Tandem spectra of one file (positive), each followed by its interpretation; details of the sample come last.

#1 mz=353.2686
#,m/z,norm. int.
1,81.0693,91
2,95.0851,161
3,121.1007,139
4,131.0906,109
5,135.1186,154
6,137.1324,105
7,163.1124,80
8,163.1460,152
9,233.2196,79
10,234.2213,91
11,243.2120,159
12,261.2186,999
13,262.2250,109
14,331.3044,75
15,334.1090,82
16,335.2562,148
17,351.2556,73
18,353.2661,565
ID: Composition C21H37O4+; not identified further. Much of the strong signal is not assigned to this ion. tR 336 s.

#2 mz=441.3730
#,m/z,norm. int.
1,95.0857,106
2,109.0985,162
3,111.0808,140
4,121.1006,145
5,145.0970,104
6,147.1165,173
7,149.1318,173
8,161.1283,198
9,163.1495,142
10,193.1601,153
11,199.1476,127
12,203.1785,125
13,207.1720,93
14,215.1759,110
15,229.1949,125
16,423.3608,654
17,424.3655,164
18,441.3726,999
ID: Composition C30H49O2+; not identified further. tR 336 s.

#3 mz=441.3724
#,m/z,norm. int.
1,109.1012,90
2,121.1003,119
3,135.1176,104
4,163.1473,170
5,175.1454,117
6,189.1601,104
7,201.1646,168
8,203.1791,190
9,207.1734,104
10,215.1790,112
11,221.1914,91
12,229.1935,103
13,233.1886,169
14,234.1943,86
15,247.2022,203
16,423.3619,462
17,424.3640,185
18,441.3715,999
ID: Composition C30H49O2+; not identified further. tR 338 s.

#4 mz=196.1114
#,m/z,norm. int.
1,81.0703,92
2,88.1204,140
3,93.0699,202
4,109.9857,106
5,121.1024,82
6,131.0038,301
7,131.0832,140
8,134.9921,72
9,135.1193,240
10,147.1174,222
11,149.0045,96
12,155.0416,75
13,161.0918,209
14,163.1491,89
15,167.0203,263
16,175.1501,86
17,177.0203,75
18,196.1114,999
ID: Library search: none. No confident formula. Small ions: 93.0699 C7H9+, 81.0703 C6H9+. tR 338 s.

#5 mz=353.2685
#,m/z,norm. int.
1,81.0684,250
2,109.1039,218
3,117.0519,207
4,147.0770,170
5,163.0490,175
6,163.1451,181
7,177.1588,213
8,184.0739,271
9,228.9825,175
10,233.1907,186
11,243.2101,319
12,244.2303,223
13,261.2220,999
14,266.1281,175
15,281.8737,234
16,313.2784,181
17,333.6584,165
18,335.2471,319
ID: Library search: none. No confident formula. tR 338 s.

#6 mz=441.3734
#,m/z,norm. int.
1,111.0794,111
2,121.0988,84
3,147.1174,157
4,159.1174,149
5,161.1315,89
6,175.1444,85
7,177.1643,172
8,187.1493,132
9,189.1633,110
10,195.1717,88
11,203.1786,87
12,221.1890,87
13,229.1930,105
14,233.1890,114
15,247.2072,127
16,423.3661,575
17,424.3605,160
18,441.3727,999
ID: Ion formula probably C30H49O2+. tR 339 s.

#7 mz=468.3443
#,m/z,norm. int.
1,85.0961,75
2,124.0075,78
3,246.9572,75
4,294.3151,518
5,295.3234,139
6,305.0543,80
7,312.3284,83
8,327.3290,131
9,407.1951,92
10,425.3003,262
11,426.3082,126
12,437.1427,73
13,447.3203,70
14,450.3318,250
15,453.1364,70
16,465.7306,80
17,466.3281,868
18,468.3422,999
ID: Ion formula probably C23H51NO6P+. This scan alone may not settle the call. tR 339 s.
Assigned peaks: 468.3422 = C23H51NO6P+ precursor | 450.3318 = C23H49NO5P+ | 425.3003 = C21H46O6P+ | 294.3151 = C20H40N+

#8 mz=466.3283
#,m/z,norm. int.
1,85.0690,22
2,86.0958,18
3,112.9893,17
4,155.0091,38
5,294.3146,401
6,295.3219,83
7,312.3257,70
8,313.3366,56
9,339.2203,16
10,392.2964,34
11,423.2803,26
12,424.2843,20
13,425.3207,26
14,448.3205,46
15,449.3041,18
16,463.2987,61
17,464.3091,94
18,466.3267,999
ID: Probably LPE O-18:1, C23H48NO6P, as [M+H]+. tR 341 s.
Assigned peaks: 466.3267 = C23H49NO6P+ precursor | 312.3257 = C20H42NO+ | 294.3146 = C20H40N+ | 86.0958 = C5H12N+

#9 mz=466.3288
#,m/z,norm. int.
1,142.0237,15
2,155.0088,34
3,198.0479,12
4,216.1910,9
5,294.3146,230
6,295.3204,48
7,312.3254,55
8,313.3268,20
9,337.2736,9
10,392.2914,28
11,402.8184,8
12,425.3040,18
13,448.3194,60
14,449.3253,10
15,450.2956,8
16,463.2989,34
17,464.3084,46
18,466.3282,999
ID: A weak lead: LPE O-18:1, C23H48NO6P, [M+H]+. This scan alone may not settle the call. tR 342 s.
Assigned peaks: 466.3282 = C23H49NO6P+ precursor | 448.3194 = C23H47NO5P+ | 392.2914 = C20H43NO4P+ | 312.3254 = C20H42NO+ | 294.3146 = C20H40N+

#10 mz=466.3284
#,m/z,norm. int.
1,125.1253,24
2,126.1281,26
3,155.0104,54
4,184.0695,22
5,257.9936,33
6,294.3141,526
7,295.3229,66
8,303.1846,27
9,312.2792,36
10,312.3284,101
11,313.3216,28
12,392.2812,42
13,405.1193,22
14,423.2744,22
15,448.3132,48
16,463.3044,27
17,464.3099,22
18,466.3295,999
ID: A weak lead: LPE O-18:1, C23H48NO6P, [M+H]+. tR 344 s.
Assigned peaks: 466.3295 = C23H49NO6P+ precursor | 294.3141 = C20H40N+ | 155.0104 = C3H8O5P+ | 126.1281 = C8H16N+

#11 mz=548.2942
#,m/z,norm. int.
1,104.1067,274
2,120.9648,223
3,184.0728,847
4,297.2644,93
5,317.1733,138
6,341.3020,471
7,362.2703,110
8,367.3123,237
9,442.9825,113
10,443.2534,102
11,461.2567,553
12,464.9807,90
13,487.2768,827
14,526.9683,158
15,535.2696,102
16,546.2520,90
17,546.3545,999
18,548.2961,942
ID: Composition C24H48NNaO9P+; not identified further. This scan alone may not settle the call. tR 346 s.

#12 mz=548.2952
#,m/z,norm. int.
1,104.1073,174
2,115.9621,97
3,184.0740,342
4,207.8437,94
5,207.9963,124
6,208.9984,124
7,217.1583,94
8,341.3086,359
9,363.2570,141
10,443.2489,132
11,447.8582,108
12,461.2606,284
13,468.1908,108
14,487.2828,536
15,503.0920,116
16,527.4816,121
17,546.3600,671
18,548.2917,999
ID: Composition C24H48NNaO9P+; not identified further. This scan alone may not settle the call. tR 347 s.

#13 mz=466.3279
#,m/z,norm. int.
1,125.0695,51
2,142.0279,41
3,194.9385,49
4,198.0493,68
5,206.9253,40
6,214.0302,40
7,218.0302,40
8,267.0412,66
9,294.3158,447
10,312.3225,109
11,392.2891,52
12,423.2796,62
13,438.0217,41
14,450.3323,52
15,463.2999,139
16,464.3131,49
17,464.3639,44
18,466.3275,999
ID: Probably LPE O-18:1, C23H48NO6P, as [M+H]+. tR 348 s.

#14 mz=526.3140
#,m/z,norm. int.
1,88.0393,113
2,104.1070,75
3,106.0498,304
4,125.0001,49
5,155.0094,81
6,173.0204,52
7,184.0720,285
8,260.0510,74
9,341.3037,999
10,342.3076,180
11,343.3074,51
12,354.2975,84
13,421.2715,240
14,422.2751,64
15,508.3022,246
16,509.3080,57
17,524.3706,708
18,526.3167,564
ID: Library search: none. No confident formula. Mass differences fit H2O to 508.3022. Small ions: 106.0498 C3H8NO3+, 104.1070 C5H14NO+, 88.0393 C3H6NO2+. tR 350 s.

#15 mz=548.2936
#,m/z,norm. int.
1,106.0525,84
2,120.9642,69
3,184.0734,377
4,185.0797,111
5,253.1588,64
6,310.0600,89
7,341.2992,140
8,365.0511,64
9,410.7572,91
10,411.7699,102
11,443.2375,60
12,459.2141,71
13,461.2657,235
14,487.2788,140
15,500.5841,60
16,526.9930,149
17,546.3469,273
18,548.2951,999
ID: Composition C24H48NNaO9P+; not identified further. This scan alone may not settle the call. tR 350 s.

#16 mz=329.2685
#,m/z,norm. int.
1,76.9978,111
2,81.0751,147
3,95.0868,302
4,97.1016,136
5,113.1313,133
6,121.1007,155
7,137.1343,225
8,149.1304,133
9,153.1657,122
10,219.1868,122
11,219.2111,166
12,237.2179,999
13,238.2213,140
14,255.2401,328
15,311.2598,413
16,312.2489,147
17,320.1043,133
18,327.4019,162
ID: Composition C19H37O4+; not identified further. Much of the strong signal is not assigned to this ion. tR 352 s.

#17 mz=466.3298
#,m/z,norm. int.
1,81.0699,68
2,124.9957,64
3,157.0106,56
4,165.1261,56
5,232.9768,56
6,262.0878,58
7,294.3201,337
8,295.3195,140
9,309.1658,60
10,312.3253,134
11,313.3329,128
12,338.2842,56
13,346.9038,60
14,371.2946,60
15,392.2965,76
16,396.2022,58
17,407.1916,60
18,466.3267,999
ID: Ion formula probably C23H49NO6P+. This scan alone may not settle the call. tR 357 s.

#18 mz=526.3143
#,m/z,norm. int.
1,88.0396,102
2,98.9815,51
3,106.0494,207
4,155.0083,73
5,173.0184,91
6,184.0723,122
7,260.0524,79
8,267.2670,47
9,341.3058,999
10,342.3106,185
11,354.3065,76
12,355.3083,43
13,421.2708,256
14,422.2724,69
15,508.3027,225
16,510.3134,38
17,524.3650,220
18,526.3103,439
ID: Composition C24H49NO9P+; not identified further. tR 358 s.

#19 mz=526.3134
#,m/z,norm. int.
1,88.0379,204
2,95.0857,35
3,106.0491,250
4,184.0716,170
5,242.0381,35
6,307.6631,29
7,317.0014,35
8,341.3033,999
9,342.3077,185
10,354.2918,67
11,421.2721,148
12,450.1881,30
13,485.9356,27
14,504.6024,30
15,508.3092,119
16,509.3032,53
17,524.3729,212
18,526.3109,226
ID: A weak lead: LPS 18:0, C24H48NO9P, [M+H]+. This scan alone may not settle the call. tR 360 s.
Assigned peaks: 526.3109 = C24H49NO9P+ precursor | 421.2721 = C21H42O6P+ | 341.3033 = C21H41O3+ | 106.0491 = C3H8NO3+

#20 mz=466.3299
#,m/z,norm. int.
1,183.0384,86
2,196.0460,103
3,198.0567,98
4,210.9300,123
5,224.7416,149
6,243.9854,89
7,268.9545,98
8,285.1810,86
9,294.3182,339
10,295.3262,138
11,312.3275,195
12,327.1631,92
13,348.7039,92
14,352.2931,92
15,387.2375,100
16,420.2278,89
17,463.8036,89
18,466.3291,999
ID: Ion formula probably C23H49NO6P+. This scan alone may not settle the call. tR 361 s.

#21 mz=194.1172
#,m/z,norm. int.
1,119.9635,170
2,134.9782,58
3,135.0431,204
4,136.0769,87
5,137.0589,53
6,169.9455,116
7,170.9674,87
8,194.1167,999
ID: Composition C11H16NO2+; not identified further. tR 367 s.

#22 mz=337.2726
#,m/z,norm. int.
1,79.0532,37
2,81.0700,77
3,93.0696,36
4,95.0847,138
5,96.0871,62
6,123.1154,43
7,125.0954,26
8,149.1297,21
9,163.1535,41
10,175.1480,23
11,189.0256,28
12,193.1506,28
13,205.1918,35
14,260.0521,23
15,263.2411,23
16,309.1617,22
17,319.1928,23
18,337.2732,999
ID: Likely formula C21H36O3 ([M+H]+, ion C21H37O3+). tR 368 s.

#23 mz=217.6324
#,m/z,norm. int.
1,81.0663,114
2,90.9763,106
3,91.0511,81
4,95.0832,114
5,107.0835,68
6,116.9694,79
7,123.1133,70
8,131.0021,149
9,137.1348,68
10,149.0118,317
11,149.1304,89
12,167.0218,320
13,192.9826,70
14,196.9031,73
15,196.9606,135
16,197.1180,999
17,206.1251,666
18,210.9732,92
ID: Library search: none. No confident formula. tR 368 s.

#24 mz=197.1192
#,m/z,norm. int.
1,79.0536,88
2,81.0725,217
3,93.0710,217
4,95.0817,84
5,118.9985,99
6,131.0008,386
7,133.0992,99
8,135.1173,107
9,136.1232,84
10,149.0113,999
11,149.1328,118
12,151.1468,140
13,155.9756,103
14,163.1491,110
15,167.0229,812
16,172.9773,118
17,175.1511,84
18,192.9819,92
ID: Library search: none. No confident formula. tR 369 s.

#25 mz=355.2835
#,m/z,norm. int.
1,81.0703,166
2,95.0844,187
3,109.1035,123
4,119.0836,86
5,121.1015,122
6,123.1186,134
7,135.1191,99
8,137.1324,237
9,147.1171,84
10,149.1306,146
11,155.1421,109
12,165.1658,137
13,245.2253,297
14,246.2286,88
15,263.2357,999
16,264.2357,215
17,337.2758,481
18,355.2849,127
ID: Probably MG 18:2, C21H38O4, as [M+H]+. This scan alone may not settle the call. tR 370 s.
Assigned peaks: 355.2849 = C21H39O4+ precursor | 263.2357 = C18H31O+ | 245.2253 = C18H29+ | 155.1421 = C10H19O+ | 147.1171 = C11H15+ | 137.1324 = C10H17+ | 121.1015 = C9H13+ | 95.0844 = C7H11+ | 81.0703 = C6H9+

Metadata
MS platform: maXis
Preparation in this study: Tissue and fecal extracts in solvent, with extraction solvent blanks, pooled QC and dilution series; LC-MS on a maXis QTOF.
Run type: pooled QC
Project: CalTech murine model autism study
